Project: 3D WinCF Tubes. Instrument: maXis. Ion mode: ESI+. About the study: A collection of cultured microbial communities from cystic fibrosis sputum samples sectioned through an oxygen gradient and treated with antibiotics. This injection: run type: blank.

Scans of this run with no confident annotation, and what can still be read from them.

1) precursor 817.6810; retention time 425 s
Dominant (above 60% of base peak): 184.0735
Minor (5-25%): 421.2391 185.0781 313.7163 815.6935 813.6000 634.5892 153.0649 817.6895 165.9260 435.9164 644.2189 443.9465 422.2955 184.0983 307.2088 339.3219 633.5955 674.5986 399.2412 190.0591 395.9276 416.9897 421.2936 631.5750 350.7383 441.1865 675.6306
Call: Tentatively the lipid PC O-38:2 (C46H90NO7P, [M+NH4]+). Estimated probability 0.57.
Peaks: 153.0649 C7H9N2O2+; 339.3219 C22H43O2+; 631.5750 C38H80O4P+

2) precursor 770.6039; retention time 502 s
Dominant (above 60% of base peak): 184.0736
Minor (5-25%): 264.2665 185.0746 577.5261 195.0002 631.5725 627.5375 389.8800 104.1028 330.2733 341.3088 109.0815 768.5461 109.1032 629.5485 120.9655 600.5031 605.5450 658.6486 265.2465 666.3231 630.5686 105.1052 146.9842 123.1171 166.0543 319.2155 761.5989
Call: C44H85NO7P+; most likely C44H84NO7P as [M+H]+. No structure assigned. Class: Glycerophospholipids. Estimated probability 0.79.
Peaks: 123.1171 C9H15+; 146.9842 C4H4O4P+; 264.2665 C18H34N+; 577.5261 C34H74O4P+; 627.5375 C41H71O4+; 629.5485 C41H73O4+

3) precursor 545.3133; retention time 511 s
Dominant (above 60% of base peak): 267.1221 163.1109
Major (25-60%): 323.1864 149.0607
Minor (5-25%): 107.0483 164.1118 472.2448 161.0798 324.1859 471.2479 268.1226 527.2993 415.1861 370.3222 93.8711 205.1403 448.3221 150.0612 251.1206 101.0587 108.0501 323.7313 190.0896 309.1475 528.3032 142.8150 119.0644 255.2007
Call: Best ion formula, uncertain: C31H45O8+. A better scan would help confirm this. Estimated probability 0.85.
Peaks: 101.0587 C5H9O2+; 107.0483 C7H7O+; 161.0798 C7H13O4+; 163.1109 C11H15O+; 267.1221 C14H19O5+; 309.1475 C20H21O3+; 323.1864 C18H27O5+; 527.2993 C31H43O7+ (loss of H2O)
Ranked candidates for C31H44O8 [M+H]+: CC(C)(C)c1cc(CCC(=O)OCC(CO)(CO)COC(=O)CCc2ccc(O)c(C(C)(C)C)c2)ccc1O, p=0.21; something else, p=0.79

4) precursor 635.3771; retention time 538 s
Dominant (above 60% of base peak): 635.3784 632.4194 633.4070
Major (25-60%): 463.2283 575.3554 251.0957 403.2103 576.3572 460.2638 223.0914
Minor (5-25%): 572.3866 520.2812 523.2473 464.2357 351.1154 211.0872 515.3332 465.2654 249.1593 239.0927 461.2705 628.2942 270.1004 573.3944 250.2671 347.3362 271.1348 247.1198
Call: C33H56NaO10+; most likely C33H56O10 as [M+Na]+. No structure assigned. A better scan would help confirm this. Estimated probability 0.75.
Peaks: 223.0914 C10H16NaO4+; 239.0927 C12H15O5+; 403.2103 C21H32NaO6+; 463.2283 C23H36NaO8+; 523.2473 C25H40NaO10+; 635.3784 C33H56NaO10+ precursor

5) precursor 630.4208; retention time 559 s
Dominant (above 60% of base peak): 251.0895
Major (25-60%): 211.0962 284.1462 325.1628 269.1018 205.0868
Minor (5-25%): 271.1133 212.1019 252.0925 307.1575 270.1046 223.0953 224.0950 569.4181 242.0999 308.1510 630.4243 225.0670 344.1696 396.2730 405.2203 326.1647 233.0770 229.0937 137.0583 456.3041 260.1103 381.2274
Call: Best ion formula, uncertain: C33H60NO10+. A better scan would help confirm this. Estimated probability 0.75.
Peaks: 137.0583 C8H9O2+; 205.0868 C12H13O3+; 211.0962 C11H15O4+; 223.0953 C12H15O4+; 242.0999 C11H16NO5+; 251.0895 C13H15O5+; 260.1103 C11H18NO6+; 269.1018 C13H17O6+; 325.1628 C17H25O6+; 344.1696 C16H26NO7+; 381.2274 C21H33O6+; 396.2730 C22H38NO5+; 630.4243 C33H60NO10+ precursor

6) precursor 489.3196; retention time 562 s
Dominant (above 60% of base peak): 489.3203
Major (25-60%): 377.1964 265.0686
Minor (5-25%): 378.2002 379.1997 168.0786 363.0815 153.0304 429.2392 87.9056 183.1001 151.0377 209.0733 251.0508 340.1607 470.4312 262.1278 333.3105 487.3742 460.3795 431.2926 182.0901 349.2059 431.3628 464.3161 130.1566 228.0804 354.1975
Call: Best ion formula, uncertain: C27H46NaO6+. Another ion of the same compound would help confirm this.

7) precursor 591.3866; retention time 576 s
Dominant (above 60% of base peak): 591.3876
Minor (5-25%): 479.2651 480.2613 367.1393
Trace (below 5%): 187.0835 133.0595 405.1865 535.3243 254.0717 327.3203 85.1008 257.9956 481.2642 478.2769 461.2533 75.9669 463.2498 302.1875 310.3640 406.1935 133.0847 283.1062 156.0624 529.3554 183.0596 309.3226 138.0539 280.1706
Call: Best ion formula, uncertain: C34H55O8+. A better scan would help confirm this.

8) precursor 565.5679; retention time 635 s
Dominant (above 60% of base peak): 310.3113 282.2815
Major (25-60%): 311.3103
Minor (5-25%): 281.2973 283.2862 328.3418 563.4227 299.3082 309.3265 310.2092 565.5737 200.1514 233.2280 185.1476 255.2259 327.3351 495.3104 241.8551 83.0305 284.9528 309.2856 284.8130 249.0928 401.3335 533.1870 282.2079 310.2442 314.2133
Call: Best ion formula, uncertain: C36H73N2O2+.

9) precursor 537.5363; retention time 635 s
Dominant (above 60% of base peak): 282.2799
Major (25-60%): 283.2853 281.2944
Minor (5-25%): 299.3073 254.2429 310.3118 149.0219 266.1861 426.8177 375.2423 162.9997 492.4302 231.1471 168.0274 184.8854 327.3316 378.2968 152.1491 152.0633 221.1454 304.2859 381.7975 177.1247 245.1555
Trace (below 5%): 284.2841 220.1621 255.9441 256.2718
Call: Best ion formula, uncertain: C34H69N2O2+. Estimated probability 0.57.
Peaks: 281.2944 C18H37N2+; 282.2799 C18H36NO+; 299.3073 C18H39N2O+; 310.3118 C20H40NO+
Ranked candidates for C34H68N2O2 [M+H]+: N-[2-(hexadecanoylamino)ethyl]hexadecanamide, CCCCCCCCCCCCCCCC(=O)NCCNC(=O)CCCCCCCCCCCCCCC, p=0.29; something else, p=0.71

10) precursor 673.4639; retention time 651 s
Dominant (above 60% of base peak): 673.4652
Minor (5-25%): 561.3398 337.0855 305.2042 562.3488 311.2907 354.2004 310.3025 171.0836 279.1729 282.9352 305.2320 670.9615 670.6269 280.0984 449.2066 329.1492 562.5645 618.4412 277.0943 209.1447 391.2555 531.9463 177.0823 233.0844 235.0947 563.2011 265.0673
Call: Best ion formula, uncertain: C40H65O8+. A better scan would help confirm this.

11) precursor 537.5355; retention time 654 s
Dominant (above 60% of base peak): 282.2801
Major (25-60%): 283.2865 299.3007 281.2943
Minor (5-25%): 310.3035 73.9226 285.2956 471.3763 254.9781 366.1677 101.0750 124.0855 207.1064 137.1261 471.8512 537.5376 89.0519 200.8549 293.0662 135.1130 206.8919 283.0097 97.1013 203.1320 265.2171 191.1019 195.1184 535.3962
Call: Best ion formula, uncertain: C34H69N2O2+. Some main peaks are unassigned, so the spectrum may be mixed.

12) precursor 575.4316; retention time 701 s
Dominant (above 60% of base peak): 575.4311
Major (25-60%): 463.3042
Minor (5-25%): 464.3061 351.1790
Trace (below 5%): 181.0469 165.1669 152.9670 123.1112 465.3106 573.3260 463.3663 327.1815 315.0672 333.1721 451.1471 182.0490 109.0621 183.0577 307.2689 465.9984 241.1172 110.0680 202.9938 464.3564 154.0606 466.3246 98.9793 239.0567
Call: Best ion formula, uncertain: C33H60NaO6+. A better scan would help confirm this. Estimated probability 0.82.
Peaks: 109.0621 C5H10NaO+; 181.0469 C7H10NaO4+; 327.1815 C17H27O6+; 351.1790 C17H28NaO6+; 463.3042 C25H44NaO6+; 575.4311 C33H60NaO6+ precursor

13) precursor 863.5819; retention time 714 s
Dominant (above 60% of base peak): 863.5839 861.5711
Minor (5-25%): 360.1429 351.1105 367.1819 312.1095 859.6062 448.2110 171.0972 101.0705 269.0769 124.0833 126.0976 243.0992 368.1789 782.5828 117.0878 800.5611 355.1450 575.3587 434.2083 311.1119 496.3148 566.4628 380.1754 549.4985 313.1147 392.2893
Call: Small ions: 101.0705 C4H9N2O+.

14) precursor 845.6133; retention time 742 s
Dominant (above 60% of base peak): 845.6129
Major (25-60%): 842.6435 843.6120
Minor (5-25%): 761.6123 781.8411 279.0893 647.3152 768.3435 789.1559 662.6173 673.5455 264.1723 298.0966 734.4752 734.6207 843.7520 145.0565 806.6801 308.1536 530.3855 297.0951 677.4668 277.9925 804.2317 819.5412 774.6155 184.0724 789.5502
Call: Best ion formula, uncertain: C48H86NaO10+. Another ion of the same compound would help confirm this.

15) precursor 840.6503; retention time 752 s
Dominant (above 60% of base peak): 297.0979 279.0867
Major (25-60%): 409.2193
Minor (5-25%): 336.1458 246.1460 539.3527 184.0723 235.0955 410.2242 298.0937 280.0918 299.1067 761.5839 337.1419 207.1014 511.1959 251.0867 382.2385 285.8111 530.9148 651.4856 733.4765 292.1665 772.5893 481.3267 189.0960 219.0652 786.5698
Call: Best ion formula, uncertain: C48H90NO10+. A better scan would help confirm this. Estimated probability 0.74.
Peaks: 207.1014 C12H15O3+; 219.0652 C12H11O4+; 235.0955 C13H15O4+; 251.0867 C20H11+; 279.0867 C14H15O6+; 298.0937 C13H16NO7+; 299.1067 C21H15O2+; 336.1458 C17H22NO6+; 337.1419 C21H21O4+; 382.2385 C24H32NO3+; 409.2193 C22H33O7+; 539.3527 C30H51O8+; 651.4856 C38H67O8+; 761.5839 C46H81O8+ (loss of C2H9NO2); 772.5893 C43H82NO10+ (loss of C5H8)

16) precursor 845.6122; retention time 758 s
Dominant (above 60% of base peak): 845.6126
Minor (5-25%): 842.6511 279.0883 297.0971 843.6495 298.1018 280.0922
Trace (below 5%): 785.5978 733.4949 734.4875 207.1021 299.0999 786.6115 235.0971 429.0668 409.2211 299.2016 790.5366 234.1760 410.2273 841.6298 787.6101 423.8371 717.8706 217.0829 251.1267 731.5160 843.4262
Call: Best ion formula, uncertain: C48H86NaO10+. Another ion of the same compound would help confirm this.

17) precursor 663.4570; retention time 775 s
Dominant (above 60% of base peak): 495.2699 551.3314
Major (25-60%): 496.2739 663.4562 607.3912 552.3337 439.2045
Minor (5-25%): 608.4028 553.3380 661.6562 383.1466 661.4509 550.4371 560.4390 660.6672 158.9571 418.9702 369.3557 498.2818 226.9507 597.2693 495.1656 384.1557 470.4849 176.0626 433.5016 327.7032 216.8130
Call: C42H64O4P+; most likely C42H63O4P as [M+H]+. No structure assigned. A better scan would help confirm this. Estimated probability 0.75.
Peaks: 439.2045 C26H32O4P+; 551.3314 C34H48O4P+; 607.3912 C38H56O4P+ (loss of C4H8)
Ranked candidates for C42H63O4P [M+H]+: Tris(2,4-di-tert-butylphenyl)phosphate, CC(C)(C)c1ccc(OP(=O)(Oc2ccc(C(C)(C)C)cc2C(C)(C)C)Oc2ccc(C(C)(C)C)cc2C(C)(C)C)c(C(C)(C)C)c1, p=0.38; tris(2,6-ditert-butylphenyl) phosphate, CC(C)(C)c1cccc(C(C)(C)C)c1OP(=O)(Oc1c(C(C)(C)C)cccc1C(C)(C)C)Oc1c(C(C)(C)C)cccc1C(C)(C)C, p=0.07; tris(2,5-ditert-butylphenyl) phosphate, CC(C)(C)c1ccc(C(C)(C)C)c(OP(=O)(Oc2cc(C(C)(C)C)ccc2C(C)(C)C)Oc2cc(C(C)(C)C)ccc2C(C)(C)C)c1, p=0.03; something else, p=0.52
